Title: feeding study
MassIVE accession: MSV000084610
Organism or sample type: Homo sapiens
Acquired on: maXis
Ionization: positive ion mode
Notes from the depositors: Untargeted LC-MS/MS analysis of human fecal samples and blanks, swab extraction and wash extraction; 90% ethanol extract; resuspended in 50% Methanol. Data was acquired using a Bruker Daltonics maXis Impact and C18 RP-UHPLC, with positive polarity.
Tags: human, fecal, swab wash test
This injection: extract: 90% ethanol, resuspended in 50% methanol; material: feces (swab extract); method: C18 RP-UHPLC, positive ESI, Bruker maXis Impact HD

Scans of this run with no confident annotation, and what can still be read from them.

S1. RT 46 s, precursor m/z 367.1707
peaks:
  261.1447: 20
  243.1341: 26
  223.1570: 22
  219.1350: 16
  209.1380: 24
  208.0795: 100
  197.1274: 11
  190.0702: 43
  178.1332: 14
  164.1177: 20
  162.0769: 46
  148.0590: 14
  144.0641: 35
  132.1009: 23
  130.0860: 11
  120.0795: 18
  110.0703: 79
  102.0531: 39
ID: Ion formula probably C14H27N2O9+.
Annotated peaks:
- 261.1447 C11H21N2O5+
- 243.1341 C11H19N2O4+
- 219.1350 C9H19N2O4+
- 209.1380 C9H21O5+
- 208.0795 C7H14NO6+
- 197.1274 C10H17N2O2+
- 190.0702 C7H12NO5+
- 162.0769 C6H12NO4+
- 148.0590 C5H10NO4+
- 144.0641 C6H10NO3+
- 132.1009 C6H14NO2+
- 130.0860 C6H12NO2+
- 120.0795 C8H10N+
- 102.0531 C4H8NO2+

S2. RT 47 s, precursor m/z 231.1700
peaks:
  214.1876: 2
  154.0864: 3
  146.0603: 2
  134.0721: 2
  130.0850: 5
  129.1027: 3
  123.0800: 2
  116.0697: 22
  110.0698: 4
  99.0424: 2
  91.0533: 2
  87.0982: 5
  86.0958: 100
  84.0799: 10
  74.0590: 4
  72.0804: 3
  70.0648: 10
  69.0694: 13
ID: [M+H]+ of C11H22N2O3; a weak lead is H-Ile-Val-OH, CCC(C)C(N)C(=O)NC(C(=O)O)C(C)C or something close to it.
Annotated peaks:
- 130.0850 C6H12NO2+
- 116.0697 C5H10NO2+
- 86.0958 C5H12N+
- 84.0799 C5H10N+
- 70.0648 C4H8N+
- 69.0694 C5H9+
Chance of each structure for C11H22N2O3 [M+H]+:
- 0.11 H-Ile-Val-OH, CCC(C)C(N)C(=O)NC(C(=O)O)C(C)C
- 0.09 Leucylvaline, CC(C)CC(N)C(=O)NC(C(=O)O)C(C)C
- 0.80 none of these

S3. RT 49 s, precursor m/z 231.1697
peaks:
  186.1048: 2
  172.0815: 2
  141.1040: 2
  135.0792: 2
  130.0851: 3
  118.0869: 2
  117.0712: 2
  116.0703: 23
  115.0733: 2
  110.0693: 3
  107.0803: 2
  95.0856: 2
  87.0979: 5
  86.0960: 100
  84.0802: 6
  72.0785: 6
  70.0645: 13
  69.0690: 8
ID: [M+H]+ of C11H22N2O3; a weak lead is H-Ile-Val-OH, CCC(C)C(N)C(=O)NC(C(=O)O)C(C)C or something close to it. Class: Carboxylic acids and derivatives.
Annotated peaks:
- 116.0703 C5H10NO2+
- 86.0960 C5H12N+
- 84.0802 C5H10N+
- 70.0645 C4H8N+
- 69.0690 C5H9+
Chance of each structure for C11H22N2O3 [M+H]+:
- 0.11 H-Ile-Val-OH, CCC(C)C(N)C(=O)NC(C(=O)O)C(C)C
- 0.09 Leucylvaline, CC(C)CC(N)C(=O)NC(C(=O)O)C(C)C
- 0.80 none of these

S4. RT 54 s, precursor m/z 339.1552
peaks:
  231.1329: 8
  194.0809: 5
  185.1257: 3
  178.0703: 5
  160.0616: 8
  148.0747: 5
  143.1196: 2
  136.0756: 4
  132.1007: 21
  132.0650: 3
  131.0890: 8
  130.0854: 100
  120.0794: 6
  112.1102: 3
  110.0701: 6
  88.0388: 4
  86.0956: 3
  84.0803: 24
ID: Ion C16H23N2O6+, likely [M+H]+ of C16H22N2O6; structure open.
Annotated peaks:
- 231.1329 C10H19N2O4+
- 194.0809 C10H12NO3+
- 178.0703 C6H12NO5+
- 160.0616 C6H10NO4+
- 148.0747 C9H10NO+
- 136.0756 C8H10NO+
- 132.1007 C6H14NO2+
- 130.0854 C6H12NO2+
- 120.0794 C8H10N+
- 84.0803 C5H10N+
Chance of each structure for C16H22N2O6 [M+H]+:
- 0.10 CC(C)C(NC(=O)CNC(Cc1ccc(O)cc1)C(=O)O)C(=O)O
- 0.90 none of these

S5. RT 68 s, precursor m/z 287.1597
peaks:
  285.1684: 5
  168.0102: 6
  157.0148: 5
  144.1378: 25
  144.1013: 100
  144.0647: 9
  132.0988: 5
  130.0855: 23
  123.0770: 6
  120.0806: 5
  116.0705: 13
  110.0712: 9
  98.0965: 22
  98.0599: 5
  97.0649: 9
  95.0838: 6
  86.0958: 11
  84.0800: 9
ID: Ion C13H23N2O5+, likely [M+H]+ of C13H22N2O5; structure open. Class: Carboxylic acids and derivatives.
Annotated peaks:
- 144.1378 C8H18NO+
- 144.1013 C7H14NO2+
- 144.0647 C6H10NO3+
- 130.0855 C6H12NO2+
- 123.0770 C3H11N2O3+
- 120.0806 C8H10N+
- 116.0705 C5H10NO2+
- 98.0965 C6H12N+
- 98.0599 C5H8NO+
- 97.0649 C6H9O+
- 95.0838 C7H11+
- 86.0958 C5H12N+
- 84.0800 C5H10N+

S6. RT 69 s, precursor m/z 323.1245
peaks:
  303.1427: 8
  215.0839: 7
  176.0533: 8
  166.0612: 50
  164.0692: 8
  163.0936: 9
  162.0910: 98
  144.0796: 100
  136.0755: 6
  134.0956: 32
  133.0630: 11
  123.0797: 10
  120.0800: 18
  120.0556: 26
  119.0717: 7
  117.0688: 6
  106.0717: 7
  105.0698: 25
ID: Ion formula probably C15H19N2O6+.
Annotated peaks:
- 176.0533 C6H10NO5+
- 164.0692 C9H10NO2+
- 162.0910 C10H12NO+
- 144.0796 C10H10N+
- 136.0755 C8H10NO+
- 134.0956 C9H12N+
- 133.0630 C9H9O+
- 123.0797 C8H11O+
- 120.0800 C8H10N+
- 117.0688 C9H9+
- 105.0698 C8H9+
Chance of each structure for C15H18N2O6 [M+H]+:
- 0.12 O=CC(Cc1ccccc1)NCC(=O)NC(CC(=O)O)C(=O)O (in silico)
- 0.88 none of these

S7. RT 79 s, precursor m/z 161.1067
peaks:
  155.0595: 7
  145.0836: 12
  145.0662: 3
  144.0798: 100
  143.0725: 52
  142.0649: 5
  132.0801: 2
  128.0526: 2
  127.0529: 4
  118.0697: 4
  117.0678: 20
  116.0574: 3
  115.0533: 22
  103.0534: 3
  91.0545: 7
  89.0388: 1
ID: [M+H]+ of C10H12N2, probably Tryptamine, NCCc1c[nH]c2ccccc12. Class: Indoles and derivatives.
Annotated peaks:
- 144.0798 C10H10N+ (loss of NH3)
- 117.0678 C9H9+ (loss of CH4N2)
- 115.0533 C9H7+ (loss of CH6N2)
- 91.0545 C7H7+ (loss of C3H6N2)
Chance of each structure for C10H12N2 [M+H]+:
- 0.83 Tryptamine, NCCc1c[nH]c2ccccc12
- 0.17 none of these

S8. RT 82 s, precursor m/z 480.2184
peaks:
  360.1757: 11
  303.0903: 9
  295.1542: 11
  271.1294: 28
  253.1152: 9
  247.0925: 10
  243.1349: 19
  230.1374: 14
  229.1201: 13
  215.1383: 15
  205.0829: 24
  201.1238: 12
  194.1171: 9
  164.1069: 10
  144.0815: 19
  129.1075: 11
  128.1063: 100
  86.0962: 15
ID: Ion C19H34N3O11+, likely [M+H]+ of C19H33N3O11; structure open.
Annotated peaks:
- 360.1757 C15H26N3O7+
- 303.0903 C9H19O11+
- 295.1542 C16H23O5+
- 253.1152 C12H17N2O4+
- 247.0925 C9H15N2O6+
- 230.1374 C11H20NO4+
- 215.1383 C10H19N2O3+
- 201.1238 C9H17N2O3+
- 194.1171 C11H16NO2+
- 164.1069 C10H14NO+
- 144.0815 C10H10N+
- 128.1063 C7H14NO+
- 86.0962 C5H12N+

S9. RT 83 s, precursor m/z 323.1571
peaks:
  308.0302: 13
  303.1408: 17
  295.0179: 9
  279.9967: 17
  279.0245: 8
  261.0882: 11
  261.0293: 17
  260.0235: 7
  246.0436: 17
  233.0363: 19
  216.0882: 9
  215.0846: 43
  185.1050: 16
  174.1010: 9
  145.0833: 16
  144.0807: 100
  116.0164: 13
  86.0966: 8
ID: Ion formula probably C14H24N2NaO5+. Another ion of the same compound would help confirm this. Some main peaks are unassigned, so the spectrum may be mixed.

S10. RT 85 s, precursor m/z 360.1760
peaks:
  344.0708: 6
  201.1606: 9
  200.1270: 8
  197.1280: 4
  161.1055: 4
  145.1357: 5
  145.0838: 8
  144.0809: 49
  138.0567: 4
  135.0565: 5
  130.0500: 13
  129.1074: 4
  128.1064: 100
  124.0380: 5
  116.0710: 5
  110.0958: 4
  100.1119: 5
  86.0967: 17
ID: Small ions: 116.0710 C5H10NO2+, 100.1119 C6H14N+, 86.0967 C5H12N+. Candidate ion formulas, none certain: C15H26N3O7+, score 0.16.

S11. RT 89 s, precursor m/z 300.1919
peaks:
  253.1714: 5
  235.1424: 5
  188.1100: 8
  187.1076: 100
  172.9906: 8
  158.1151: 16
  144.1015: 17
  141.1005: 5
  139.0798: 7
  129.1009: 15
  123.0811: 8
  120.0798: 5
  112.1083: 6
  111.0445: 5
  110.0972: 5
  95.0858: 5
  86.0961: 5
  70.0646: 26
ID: Ion C14H26N3O4+, likely [M+H]+ of C14H25N3O4; structure open.
Annotated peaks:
- 235.1424 C13H19N2O2+ (loss of CH7NO2)
- 187.1076 C8H15N2O3+
- 158.1151 C8H16NO2+
- 144.1015 C7H14NO2+
- 141.1005 C7H13N2O+
- 129.1009 C6H13N2O+
- 123.0811 C8H11O+
- 120.0798 C8H10N+
- 111.0445 C6H7O2+
- 110.0972 C7H12N+
- 95.0858 C7H11+
- 86.0961 C5H12N+
- 70.0646 C4H8N+

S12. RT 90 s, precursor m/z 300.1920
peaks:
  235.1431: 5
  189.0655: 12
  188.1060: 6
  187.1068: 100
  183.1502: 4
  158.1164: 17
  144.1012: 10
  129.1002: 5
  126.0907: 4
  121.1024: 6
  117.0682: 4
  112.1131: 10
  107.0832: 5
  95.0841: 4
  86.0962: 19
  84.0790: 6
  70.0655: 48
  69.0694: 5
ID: Ion C14H26N3O4+, likely [M+H]+ of C14H25N3O4; structure open.
Annotated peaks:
- 235.1431 C13H19N2O2+ (loss of CH7NO2)
- 188.1060 C12H14NO+
- 187.1068 C8H15N2O3+
- 183.1502 C10H19N2O+
- 158.1164 C8H16NO2+
- 144.1012 C7H14NO2+
- 129.1002 C6H13N2O+
- 126.0907 C7H12NO+
- 121.1024 C9H13+
- 117.0682 C9H9+
- 112.1131 C7H14N+
- 107.0832 C8H11+
- 95.0841 C7H11+
- 86.0962 C5H12N+
- 84.0790 C5H10N+
- 70.0655 C4H8N+
- 69.0694 C5H9+

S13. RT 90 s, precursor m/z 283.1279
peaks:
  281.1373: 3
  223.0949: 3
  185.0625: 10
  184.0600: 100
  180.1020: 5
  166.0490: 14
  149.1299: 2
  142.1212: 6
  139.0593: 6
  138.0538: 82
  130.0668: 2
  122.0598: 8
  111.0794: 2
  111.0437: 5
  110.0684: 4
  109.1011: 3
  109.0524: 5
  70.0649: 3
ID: Candidate ion formulas, none certain: C13H19N2O5+, score 0.23.

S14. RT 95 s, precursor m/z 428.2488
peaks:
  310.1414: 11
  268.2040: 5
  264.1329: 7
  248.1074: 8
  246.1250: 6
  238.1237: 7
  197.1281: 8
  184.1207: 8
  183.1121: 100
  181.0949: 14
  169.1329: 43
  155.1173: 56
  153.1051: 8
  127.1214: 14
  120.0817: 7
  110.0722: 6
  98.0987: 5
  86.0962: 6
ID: Ion C19H34N5O6+, likely [M+H]+ of C19H33N5O6; structure open.
Annotated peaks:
- 268.2040 C14H26N3O2+
- 264.1329 C13H18N3O3+
- 238.1237 C16H16NO+
- 197.1281 C10H17N2O2+
- 183.1121 C9H15N2O2+
- 169.1329 C9H17N2O+
- 155.1173 C8H15N2O+
- 127.1214 C7H15N2+
- 120.0817 C8H10N+
- 86.0962 C5H12N+

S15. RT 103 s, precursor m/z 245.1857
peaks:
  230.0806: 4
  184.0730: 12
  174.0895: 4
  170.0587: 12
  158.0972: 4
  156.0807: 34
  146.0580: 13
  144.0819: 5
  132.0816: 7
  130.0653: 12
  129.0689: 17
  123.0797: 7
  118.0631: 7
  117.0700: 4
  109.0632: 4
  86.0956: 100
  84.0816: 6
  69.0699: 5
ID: [M+H]+ of C12H24N2O3; probably Leucylleucine, CC(C)CC(N)C(=O)NC(CC(C)C)C(=O)O or a near isomer.
Annotated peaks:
- 132.0816 C9H10N+
- 130.0653 C9H8N+
- 129.0689 C10H9+
- 123.0797 C8H11O+
- 118.0631 C8H8N+
- 109.0632 C7H9O+
- 86.0956 C5H12N+
- 84.0816 C5H10N+
- 69.0699 C5H9+
